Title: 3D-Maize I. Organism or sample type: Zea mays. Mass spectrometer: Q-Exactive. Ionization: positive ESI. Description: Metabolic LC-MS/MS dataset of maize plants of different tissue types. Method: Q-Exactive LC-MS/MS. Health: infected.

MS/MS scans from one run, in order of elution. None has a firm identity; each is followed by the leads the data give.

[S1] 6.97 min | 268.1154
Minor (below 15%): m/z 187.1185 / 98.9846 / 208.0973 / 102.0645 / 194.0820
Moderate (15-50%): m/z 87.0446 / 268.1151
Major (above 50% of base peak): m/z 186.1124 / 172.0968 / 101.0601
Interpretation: C11H19NNaO5+; most likely C11H19NO5 as [M+Na]+. No structure assigned. Class: Carboxylic acids and derivatives. Another ion of the same compound would help confirm this.
Fragment ions: m/z 87.0446 C4H7O2+ (C7H12NNaO3 lost); m/z 101.0601 C5H9O2+ (C6H10NNaO3 lost); m/z 172.0968 C8H14NO3+ (C3H5NaO2 lost); m/z 186.1124 C9H16NO3+ (C2H3NaO2 lost); m/z 194.0820 C10H12NO3+ (CH7NaO2 lost); m/z 208.0973 C11H14NO3+ (H5NaO2 lost); m/z 268.1151 precursor

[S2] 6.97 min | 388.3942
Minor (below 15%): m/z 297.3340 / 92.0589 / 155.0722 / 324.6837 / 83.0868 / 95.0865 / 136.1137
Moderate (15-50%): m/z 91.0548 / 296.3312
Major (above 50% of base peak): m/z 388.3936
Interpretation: Tentative formulas, best first: C27H50N+ (46% of fragment height). Under C27H50N+: main product ions: 296.3312 C20H42N+, 91.0548 C7H7+. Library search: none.

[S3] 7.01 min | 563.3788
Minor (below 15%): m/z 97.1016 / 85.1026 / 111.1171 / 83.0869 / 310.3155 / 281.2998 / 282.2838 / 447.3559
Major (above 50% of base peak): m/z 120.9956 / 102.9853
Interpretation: Fragments with one fitting formula: 111.1171 C8H15+, 97.1016 C7H13+. Formula: undetermined. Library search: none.

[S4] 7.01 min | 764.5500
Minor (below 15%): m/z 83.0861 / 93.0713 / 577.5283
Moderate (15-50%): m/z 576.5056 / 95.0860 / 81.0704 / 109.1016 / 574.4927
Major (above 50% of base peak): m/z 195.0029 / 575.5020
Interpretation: Fragments with one fitting formula: 109.1016 C8H13+, 95.0860 C7H11+, 83.0861 C6H11+, 81.0704 C6H9+. Formula: undetermined. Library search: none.

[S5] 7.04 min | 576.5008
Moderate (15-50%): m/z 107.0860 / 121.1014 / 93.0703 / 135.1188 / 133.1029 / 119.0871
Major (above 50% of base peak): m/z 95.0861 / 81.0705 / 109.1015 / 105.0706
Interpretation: C36H66NO4+; most likely C36H62O4 as [M+NH4]+. No structure assigned. This scan alone may not settle the call.
Possible structures for C36H62O4 [M+NH4]+ (probability): 0.12 CCCCCC=CCC=CCCCCCCCC(=O)OC(C=CC=CCCCCCCCC(=O)O)CCCCC; 0.08 CCCCCC=CCC=CCCCCCCCC(=O)OC(CC=CCC=CCCCCCCCC(=O)O)CCC; 0.05 FAHFA 18:2/18:2, CCCCCC=CCC=CCCCCCCCC(=O)OC(C=CCC=CCCCCC)CCCCCCC(=O)O; 0.75 none of these
Fragment ions: m/z 81.0705 C6H9+; m/z 93.0703 C7H9+; m/z 95.0861 C7H11+; m/z 105.0706 C8H9+; m/z 107.0860 C8H11+; m/z 109.1015 C8H13+; m/z 121.1014 C9H13+

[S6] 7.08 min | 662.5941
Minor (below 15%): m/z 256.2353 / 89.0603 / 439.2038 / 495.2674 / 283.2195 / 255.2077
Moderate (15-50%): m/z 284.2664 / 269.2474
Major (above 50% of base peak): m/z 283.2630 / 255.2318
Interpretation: Fragments with one fitting formula: 89.0603 C4H9O2+. Tentative formulas, best first: C38H80NO7+ (45% of fragment height). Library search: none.

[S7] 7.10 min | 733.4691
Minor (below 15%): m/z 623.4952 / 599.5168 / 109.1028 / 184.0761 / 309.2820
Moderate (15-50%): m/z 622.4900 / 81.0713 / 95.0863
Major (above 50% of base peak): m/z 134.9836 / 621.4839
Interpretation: Ion formula probably C40H69NaO8P+. The selected precursor is its M+2 isotope peak.

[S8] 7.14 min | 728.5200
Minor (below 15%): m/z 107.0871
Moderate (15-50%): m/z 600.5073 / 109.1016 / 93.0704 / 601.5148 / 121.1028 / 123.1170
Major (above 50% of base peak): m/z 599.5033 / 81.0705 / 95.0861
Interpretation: Likely CCCCCC=CCC=CCCCCCCCC(=O)OCC(COP(=O)(O)OC)OC(=O)CCCCCCCC=CCC=CCCCCC or a close isomer (C40H71O8P, [M+NH4]+).
Possible structures for C40H71O8P [M+NH4]+ (probability): 0.72 CCCCCC=CCC=CCCCCCCCC(=O)OCC(COP(=O)(O)OC)OC(=O)CCCCCCCC=CCC=CCCCCC; 0.03 CCC=CCC=CCC=CCCCCCCCCCC(=O)OC(COC(=O)CCCCCCCC=CCCCCCC)COP(=O)(O)OC; 0.25 none of these
Fragment ions: m/z 81.0705 C6H9+; m/z 93.0704 C7H9+; m/z 95.0861 C7H11+; m/z 109.1016 C8H13+; m/z 123.1170 C9H15+; m/z 599.5033 C39H67O4+ (CH8NO4P lost)

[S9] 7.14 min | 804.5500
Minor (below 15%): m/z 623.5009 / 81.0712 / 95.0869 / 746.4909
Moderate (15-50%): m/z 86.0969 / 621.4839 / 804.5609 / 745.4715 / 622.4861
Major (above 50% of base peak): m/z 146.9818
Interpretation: Tentatively the lipid PC 36:4 (C44H80NO8P, [M+Na]+).
Fragment ions: m/z 86.0969 C5H12N+; m/z 146.9818 C2H5NaO4P+; m/z 804.5609 precursor

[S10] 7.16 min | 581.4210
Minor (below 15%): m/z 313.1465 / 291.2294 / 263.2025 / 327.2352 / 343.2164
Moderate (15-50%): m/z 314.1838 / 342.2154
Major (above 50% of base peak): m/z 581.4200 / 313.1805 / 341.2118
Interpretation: Ion formula probably C37H57O5+. This scan alone may not settle the call.
Fragment ions: m/z 313.1805 C20H25O3+; m/z 341.2118 C22H29O3+; m/z 581.4200 precursor

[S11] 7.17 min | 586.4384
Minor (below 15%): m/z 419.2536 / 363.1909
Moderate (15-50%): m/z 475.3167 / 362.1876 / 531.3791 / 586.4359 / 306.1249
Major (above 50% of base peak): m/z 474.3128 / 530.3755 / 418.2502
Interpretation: C36H61NO3P+; most likely C36H60NO3P as [M+H]+. No structure assigned. Class: Benzene and substituted derivatives.
Possible structures for C36H60NO3P [M+H]+ (probability): 0.11 CCCCN(CCCC)P(=O)(Oc1ccc(C(C)(C)C)cc1C(C)(C)C)Oc1ccc(C(C)(C)C)cc1C(C)(C)C (in silico); 0.03 CC(C)(C)c1cc(C(C)(C)C)c(OP(N)(=O)Oc2c(C(C)(C)C)cc(C(C)(C)C)cc2C(C)(C)C)c(C(C)(C)C)c1 (in silico); 0.86 none of these
Fragment ions: m/z 306.1249 C16H21NO3P+; m/z 362.1876 C20H29NO3P+; m/z 418.2502 C24H37NO3P+ (C12H24 lost); m/z 474.3128 C28H45NO3P+ (C8H16 lost); m/z 530.3755 C32H53NO3P+ (C4H8 lost); m/z 586.4359 precursor

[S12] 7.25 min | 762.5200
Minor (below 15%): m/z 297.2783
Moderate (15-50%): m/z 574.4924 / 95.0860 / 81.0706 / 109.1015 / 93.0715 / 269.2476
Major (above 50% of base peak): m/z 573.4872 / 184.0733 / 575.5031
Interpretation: Fragments with one fitting formula: 109.1015 C8H13+, 95.0860 C7H11+, 81.0706 C6H9+. Formula: undetermined. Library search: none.

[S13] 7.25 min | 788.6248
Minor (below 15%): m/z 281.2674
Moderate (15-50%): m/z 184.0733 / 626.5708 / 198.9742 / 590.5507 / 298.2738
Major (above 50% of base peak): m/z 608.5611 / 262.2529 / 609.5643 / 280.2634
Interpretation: Neutral losses: C6H12O6 to 608.5611. Formula: undetermined. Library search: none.

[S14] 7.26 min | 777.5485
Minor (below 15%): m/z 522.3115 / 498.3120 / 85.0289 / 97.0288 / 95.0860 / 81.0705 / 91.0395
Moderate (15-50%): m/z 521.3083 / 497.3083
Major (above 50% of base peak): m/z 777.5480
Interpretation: Ion formula probably C43H78NaO10+.
Fragment ions: m/z 81.0705 C6H9+; m/z 85.0289 C4H5O2+; m/z 91.0395 C3H7O3+; m/z 95.0860 C7H11+; m/z 97.0288 C5H5O2+; m/z 497.3083 C25H46NaO8+; m/z 521.3083 C27H46NaO8+; m/z 777.5480 precursor

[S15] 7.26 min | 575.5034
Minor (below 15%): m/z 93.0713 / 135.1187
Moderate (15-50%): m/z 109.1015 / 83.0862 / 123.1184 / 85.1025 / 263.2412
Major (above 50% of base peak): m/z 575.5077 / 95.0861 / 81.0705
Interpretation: Ion formula probably C37H67O4+. The call may need more than this one scan.
Fragment ions: m/z 81.0705 C6H9+; m/z 83.0862 C6H11+; m/z 95.0861 C7H11+; m/z 109.1015 C8H13+; m/z 575.5077 precursor
